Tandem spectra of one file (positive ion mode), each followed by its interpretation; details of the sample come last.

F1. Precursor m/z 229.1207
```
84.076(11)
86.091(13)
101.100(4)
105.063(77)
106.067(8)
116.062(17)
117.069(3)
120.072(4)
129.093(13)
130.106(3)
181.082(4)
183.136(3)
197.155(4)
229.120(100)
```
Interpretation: Tentative composition C11H13N6+. May be an in-source fragment. Observed at 9.5 min.

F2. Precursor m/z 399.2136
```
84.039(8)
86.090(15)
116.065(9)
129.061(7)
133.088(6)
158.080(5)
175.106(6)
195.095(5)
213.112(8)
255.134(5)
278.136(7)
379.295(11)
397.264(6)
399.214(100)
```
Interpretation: No confident formula. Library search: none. Observed at 9.5 min.

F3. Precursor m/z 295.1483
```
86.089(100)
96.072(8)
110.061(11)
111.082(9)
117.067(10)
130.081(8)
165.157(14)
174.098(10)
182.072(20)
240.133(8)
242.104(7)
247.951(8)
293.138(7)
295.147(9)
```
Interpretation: Fragments with one fitting formula: 110.061 C6H8NO+. No confident formula. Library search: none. Observed at 9.5 min.

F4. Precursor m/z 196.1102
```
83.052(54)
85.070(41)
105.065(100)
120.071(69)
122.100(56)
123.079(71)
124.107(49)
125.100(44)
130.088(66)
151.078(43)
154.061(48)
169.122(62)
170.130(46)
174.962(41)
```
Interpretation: Fragments with one fitting formula: 105.065 C3H9N2O2+. No confident formula. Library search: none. Observed at 9.6 min.

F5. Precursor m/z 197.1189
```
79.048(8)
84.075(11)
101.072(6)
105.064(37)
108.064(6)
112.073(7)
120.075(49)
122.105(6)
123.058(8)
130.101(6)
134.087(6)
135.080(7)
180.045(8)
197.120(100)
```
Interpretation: No confident formula. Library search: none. Observed at 9.7 min.

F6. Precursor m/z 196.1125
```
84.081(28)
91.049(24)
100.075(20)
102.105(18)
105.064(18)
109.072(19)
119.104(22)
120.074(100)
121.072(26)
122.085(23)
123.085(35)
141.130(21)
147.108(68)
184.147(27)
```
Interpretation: No confident formula. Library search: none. Observed at 9.8 min.

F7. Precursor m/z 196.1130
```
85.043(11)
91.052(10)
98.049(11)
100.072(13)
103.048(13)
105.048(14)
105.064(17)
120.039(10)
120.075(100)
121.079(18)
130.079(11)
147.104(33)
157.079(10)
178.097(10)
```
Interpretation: Precursor loses C3H9NO2 to 105.048. No confident formula. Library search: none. Observed at 9.8 min.

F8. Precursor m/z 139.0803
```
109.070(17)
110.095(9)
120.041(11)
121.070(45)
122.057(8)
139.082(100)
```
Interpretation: Precursor loses H2O to 121.070, CH2O to 109.070. No confident formula. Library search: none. Observed at 9.8 min.

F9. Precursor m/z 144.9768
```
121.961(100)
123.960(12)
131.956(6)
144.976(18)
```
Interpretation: Likely inorganic or metal-containing ion. Observed at 9.9 min.

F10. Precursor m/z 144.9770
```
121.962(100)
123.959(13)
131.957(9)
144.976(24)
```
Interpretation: Likely inorganic or metal-containing ion. A better scan would help confirm this. Observed at 9.9 min.

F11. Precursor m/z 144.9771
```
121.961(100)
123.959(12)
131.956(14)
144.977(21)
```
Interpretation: Likely inorganic or metal-containing ion. A better scan would help confirm this. Observed at 9.9 min.

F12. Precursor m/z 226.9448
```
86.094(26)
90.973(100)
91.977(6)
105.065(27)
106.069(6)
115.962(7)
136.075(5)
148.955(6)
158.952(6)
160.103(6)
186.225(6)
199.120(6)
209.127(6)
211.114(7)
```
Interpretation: Ranked ion formulas (unconfirmed): C5H5Cl2N2O2S+ (score 0.09, explains 32%). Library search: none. Observed at 9.9 min.

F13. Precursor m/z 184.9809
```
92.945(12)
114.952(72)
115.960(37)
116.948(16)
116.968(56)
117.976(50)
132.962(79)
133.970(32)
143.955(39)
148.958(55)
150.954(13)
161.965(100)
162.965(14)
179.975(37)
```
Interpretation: Likely inorganic or metal-containing ion. Observed at 10.0 min.

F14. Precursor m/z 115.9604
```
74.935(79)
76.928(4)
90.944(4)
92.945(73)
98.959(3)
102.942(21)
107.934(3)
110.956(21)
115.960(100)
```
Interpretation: Likely inorganic or metal-containing ion. Observed at 10.0 min.

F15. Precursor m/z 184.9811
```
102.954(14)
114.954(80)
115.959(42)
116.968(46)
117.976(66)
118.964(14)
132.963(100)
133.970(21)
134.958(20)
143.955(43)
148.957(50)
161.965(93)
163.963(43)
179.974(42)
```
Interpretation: Likely inorganic or metal-containing ion. Observed at 10.1 min.

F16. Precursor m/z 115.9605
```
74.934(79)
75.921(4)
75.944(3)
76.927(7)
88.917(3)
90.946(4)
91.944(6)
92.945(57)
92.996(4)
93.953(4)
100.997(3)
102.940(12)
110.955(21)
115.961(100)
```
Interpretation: Likely inorganic or metal-containing ion. Observed at 10.1 min.

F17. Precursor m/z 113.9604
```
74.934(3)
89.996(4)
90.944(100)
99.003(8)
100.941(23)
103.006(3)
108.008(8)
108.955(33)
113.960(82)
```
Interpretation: Likely inorganic or metal-containing ion. Observed at 10.1 min.

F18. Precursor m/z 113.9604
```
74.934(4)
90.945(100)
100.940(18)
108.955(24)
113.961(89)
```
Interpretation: Likely inorganic or metal-containing ion. Observed at 10.1 min.

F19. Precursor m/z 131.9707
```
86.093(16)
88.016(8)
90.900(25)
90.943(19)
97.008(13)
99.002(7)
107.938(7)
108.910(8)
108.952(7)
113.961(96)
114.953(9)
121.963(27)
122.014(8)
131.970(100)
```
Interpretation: Likely inorganic or metal-containing ion. Observed at 10.1 min.

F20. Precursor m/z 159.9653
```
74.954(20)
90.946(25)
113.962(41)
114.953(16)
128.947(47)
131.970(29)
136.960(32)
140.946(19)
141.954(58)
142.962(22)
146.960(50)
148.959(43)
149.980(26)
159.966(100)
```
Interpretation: Precursor loses H2O to 141.954, CO to 131.970. No confident formula. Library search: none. Observed at 10.1 min.

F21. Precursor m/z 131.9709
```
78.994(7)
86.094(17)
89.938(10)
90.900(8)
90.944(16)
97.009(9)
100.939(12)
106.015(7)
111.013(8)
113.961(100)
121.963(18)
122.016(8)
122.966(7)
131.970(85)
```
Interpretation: Likely inorganic or metal-containing ion. Observed at 10.1 min.

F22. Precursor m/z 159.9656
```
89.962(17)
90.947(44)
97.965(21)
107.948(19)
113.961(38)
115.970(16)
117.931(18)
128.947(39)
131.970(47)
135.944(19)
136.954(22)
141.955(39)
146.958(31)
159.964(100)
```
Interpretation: Precursor loses H2O to 141.955, CO to 131.970, CH2O2 to 113.961. No confident formula. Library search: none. Observed at 10.1 min.

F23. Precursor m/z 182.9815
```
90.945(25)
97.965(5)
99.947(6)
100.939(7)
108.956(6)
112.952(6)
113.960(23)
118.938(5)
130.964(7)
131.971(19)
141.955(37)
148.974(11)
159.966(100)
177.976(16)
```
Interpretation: Likely inorganic or metal-containing ion. Observed at 10.1 min.

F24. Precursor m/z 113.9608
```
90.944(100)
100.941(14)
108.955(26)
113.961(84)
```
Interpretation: Likely inorganic or metal-containing ion. Observed at 10.1 min.

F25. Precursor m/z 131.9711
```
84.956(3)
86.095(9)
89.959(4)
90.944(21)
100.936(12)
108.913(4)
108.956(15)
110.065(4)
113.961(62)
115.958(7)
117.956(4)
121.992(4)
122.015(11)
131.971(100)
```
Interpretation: Likely inorganic or metal-containing ion. Observed at 10.1 min.

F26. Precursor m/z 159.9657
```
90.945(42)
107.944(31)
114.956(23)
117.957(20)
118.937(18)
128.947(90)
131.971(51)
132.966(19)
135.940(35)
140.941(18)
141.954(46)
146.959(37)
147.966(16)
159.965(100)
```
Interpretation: Precursor loses H2O to 141.954, CO to 131.971. No confident formula. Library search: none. Observed at 10.1 min.

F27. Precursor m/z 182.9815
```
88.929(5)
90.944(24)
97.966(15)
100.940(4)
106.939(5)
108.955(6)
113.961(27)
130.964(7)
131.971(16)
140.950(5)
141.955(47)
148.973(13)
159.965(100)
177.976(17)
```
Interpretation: Likely inorganic or metal-containing ion. Observed at 10.1 min.

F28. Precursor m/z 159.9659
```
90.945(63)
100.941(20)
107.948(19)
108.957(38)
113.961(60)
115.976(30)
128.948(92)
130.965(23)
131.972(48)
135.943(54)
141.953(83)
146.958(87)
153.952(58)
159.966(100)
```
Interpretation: Likely inorganic or metal-containing ion. Observed at 10.1 min.

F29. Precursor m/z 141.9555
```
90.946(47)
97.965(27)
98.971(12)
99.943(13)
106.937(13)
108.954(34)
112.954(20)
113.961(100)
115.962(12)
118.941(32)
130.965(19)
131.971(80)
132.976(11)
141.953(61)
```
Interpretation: Likely inorganic or metal-containing ion. Observed at 10.1 min.

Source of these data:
Species named by the depositors: Escherichia coli
Mass spectrometer: maXis 4G
Sample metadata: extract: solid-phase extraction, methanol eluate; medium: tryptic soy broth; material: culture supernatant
Project: AMG Bloom Attack
